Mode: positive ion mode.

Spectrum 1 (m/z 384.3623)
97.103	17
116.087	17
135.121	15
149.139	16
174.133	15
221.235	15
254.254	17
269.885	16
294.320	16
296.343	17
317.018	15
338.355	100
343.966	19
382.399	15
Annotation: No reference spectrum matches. No confident formula. Neutral losses: CH2O2 to 338.355. Small ions: 149.139 C5H17N4O+, 97.103 C7H13+. It comes off at 8.6 min.

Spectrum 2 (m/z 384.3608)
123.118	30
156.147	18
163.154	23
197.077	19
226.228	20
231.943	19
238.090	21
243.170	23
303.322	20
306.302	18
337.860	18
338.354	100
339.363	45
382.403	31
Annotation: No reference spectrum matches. No confident formula. Neutral losses: CH2O2 to 338.354. Small ions: 163.154 C6H19N4O+, 123.118 C9H15+. It comes off at 8.6 min.

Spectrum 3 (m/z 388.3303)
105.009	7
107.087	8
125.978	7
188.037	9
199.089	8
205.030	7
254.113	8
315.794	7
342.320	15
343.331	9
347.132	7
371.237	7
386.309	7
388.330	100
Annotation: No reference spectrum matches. No confident formula. Small ions: 107.087 C8H11+. It comes off at 8.6 min.

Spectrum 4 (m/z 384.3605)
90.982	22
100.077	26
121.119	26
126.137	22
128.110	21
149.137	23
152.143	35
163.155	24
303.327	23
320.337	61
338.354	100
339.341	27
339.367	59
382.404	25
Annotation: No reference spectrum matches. No confident formula. Neutral losses: CH3NO to 339.341, CH2O2 to 338.354. Small ions: 163.155 C6H19N4O+. It comes off at 8.7 min.

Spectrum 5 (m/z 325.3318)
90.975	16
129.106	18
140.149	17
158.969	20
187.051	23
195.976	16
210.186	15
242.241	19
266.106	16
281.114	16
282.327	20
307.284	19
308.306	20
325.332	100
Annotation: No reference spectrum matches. No confident formula. Neutral losses: NH3 to 308.306, HNCO to 282.327. It comes off at 8.8 min.

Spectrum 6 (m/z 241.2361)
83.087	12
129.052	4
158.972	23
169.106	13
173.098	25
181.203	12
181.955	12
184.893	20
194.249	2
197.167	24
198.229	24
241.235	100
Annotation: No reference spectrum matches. No confident formula. Neutral losses: HNCO to 198.229. It comes off at 9.3 min.

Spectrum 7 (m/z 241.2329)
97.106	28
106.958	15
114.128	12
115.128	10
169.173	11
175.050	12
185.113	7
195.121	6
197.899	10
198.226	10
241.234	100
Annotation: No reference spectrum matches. No confident formula. Neutral losses: HNCO to 198.226. It comes off at 9.9 min.

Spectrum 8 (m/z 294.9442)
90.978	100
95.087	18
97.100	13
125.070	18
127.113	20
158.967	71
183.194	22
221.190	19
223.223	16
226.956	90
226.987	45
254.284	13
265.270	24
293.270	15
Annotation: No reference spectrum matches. No confident formula. It comes off at 9.9 min.

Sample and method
Organism: Pan troglodytes
Mass spectrometer: maXis
Preparation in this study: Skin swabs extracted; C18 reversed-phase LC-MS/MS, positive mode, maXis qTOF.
Study design: Skin swabs from Hadza people and from chimpanzees, plus environmental items such as repellents, were profiled by untargeted LC-MS/MS. The design compares skin of different body sites and species against control blanks.
Method: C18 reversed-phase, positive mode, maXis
Material: skin swab
Dataset: Skin of the Hadza - C18-LC-MS/MS Positive Polarity
Repository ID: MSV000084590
